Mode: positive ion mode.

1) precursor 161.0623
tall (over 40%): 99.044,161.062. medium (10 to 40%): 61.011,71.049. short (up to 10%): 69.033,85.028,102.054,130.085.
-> Tentative composition C7H13O2S+. Confidence 0.84. It comes off at 55 s.
Chance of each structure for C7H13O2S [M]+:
[(E)-4-methoxy-4-oxobut-2-enyl]-dimethylsulfanium, COC(=O)C=CC[S+](C)C 10%
C=C(C[S+](C)C)C(=O)OC (in silico) 5%
CC(=O)C(=O)CC[S+](C)C (in silico) 4%
other 81%
Peaks:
61.011 C2H5S+
71.049 C4H7O+ (C3H6OS lost)
99.044 C5H7O2+ (C2H6S lost)
161.062 C7H13O2S+ (precursor)

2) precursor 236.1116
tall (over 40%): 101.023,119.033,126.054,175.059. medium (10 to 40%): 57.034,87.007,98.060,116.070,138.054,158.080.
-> Tentatively Methyl 2-acetamido-2-deoxy-glucopyranoside, COC1OC(CO)C(O)C(O)C1NC(C)=O or a related isomer (C9H17NO6, [M+H]+). Class: Organooxygen compounds. Confidence 0.53. It comes off at 60 s.
Peaks:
57.034 C3H5O+
87.007 C3H3O3+
98.060 C5H8NO+
101.023 C4H5O3+
116.070 C5H10NO2+
119.033 C4H7O4+
126.054 C6H8NO2+
138.054 C7H8NO2+ (C2H10O4 lost)
158.080 C7H12NO3+ (C2H6O3 lost)
175.059 C7H11O5+ (C2H7NO lost)

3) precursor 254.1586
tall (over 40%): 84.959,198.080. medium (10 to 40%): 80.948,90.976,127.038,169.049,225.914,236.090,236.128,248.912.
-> Tentative composition C10H24NO6+. Another ion of the same compound would help confirm this. It comes off at 49 s.

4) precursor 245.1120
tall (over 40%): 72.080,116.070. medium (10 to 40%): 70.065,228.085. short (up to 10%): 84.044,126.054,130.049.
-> Tentatively gamma-Glutamylproline, NC(CCC(=O)N1CCCC1C(=O)O)C(=O)O or a related isomer (C10H16N2O5, [M+H]+). Class: Carboxylic acids and derivatives. Confidence 0.51. It comes off at 58 s.
Chance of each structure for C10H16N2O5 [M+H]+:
gamma-Glutamylproline, NC(CCC(=O)N1CCCC1C(=O)O)C(=O)O 40%
Glu-Pro, NC(CCC(=O)O)C(=O)N1CCCC1C(=O)O 7%
other 53%
Peaks:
70.065 C4H8N+
72.080 C4H10N+
84.044 C4H6NO+
116.070 C5H10NO2+
126.054 C6H8NO2+
228.085 C10H14NO5+ (NH3 lost)

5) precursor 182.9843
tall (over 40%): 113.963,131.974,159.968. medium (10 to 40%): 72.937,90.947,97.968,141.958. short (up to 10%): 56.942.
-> Likely inorganic or metal-containing ion. Confidence 0.80. It comes off at 52 s.

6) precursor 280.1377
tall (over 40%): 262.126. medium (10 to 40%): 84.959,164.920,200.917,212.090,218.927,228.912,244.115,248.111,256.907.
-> Ion C11H22NO7+, likely [M+H]+ of C11H21NO7; structure open. Class: Organooxygen compounds. This scan alone may not settle the call. Confidence 0.91. It comes off at 48 s.
Peaks:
212.090 C10H14NO4+ (CH8O3 lost)
248.111 C10H18NO6+ (CH4O lost)
262.126 C11H20NO6+ (H2O lost)

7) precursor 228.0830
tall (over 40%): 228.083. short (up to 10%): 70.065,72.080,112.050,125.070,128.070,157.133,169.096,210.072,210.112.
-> Ion C8H15NNaO5+, likely [M+Na]+ of C8H15NO5; structure open. Another ion of the same compound would help confirm this. Confidence 0.88. It comes off at 53 s.
Peaks:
70.065 C4H8N+
72.080 C4H10N+
128.070 C6H10NO2+
210.072 C8H13NNaO4+ (H2O lost)
228.083 C8H15NNaO5+ (precursor)

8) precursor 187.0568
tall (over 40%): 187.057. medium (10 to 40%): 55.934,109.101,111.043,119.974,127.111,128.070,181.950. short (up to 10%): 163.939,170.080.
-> Unknown. It comes off at 50 s.

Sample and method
Source given for the study: environmental samples
Method: laboratory 30
Extract: PPL solid-phase extraction
Material: algae extract 45% in marine DOM
Project: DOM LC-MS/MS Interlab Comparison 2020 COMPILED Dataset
